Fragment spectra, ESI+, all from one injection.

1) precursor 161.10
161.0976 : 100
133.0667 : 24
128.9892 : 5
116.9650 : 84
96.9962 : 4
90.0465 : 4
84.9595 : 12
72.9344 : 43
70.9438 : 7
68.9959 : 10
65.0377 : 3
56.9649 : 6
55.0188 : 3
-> Reads as inorganic or metal-containing ion. A better scan would help confirm this. RT 1.6 min.

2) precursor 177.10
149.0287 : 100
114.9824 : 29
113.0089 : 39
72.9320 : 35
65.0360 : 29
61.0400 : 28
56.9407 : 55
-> Reads as inorganic or metal-containing ion. A better scan would help confirm this. RT 1.6 min.

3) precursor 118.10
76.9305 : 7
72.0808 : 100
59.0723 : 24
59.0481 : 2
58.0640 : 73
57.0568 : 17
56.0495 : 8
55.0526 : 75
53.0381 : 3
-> No formula scored well. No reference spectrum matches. RT 1.6 min.

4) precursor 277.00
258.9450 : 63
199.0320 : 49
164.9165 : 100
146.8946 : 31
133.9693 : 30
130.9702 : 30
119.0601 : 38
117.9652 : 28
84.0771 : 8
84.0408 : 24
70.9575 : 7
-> Reads as inorganic or metal-containing ion. A better scan would help confirm this. RT 1.6 min.

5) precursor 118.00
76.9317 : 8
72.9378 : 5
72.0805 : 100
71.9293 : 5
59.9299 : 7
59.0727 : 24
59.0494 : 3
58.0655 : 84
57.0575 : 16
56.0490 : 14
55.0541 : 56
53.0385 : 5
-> Reads as inorganic or metal-containing ion. A better scan would help confirm this. RT 1.6 min.

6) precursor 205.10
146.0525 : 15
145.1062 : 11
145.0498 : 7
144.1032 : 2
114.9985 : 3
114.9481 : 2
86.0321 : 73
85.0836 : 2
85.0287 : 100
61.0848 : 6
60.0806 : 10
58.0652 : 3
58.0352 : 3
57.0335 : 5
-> Reads as inorganic or metal-containing ion. A better scan would help confirm this. RT 1.6 min.

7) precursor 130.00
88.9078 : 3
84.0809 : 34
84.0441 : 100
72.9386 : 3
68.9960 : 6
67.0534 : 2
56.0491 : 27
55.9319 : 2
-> Reads as inorganic or metal-containing ion. A better scan would help confirm this. RT 1.6 min.

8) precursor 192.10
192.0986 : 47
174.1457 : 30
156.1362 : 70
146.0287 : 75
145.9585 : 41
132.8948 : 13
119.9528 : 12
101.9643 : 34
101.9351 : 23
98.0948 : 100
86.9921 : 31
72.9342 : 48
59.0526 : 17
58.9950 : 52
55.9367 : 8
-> Reads as inorganic or metal-containing ion. A better scan would help confirm this. RT 1.6 min.

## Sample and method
Organism: Mus musculus
Instrument: ABI Sciex 5600 TripleTOF
Preparation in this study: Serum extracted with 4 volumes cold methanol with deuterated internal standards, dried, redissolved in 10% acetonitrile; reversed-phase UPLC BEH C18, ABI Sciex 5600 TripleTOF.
Genotype: Ahr knockout (Ahr-/-)
Treatment: none (chow diet)
Material: serum
This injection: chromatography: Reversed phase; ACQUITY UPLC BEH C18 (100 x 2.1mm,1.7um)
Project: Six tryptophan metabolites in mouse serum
